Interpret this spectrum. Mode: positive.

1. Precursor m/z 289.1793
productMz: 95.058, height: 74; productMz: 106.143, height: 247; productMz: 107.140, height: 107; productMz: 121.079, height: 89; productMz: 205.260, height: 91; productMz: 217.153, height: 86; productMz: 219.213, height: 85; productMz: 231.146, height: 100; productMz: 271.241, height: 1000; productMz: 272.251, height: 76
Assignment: Ion formula C18H25O3+; adduct and structure open. This scan alone may not settle the call. Some main peaks are unassigned, so the spectrum may be mixed. Retention time: 45.0 min.

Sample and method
Sample origin: Homo sapiens
Acquired on: LTQ Orbitrap Velos
Preparation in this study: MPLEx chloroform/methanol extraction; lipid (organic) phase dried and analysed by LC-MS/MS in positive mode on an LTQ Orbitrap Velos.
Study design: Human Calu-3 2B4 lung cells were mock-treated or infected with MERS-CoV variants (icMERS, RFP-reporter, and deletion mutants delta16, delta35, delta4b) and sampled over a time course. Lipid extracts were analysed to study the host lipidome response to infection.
Run details: material: Calu-3 2B4 cells; treatment: MERS-CoV delta35 mutant infection; method: lipidomics, positive mode; time: 18 hours
Dataset: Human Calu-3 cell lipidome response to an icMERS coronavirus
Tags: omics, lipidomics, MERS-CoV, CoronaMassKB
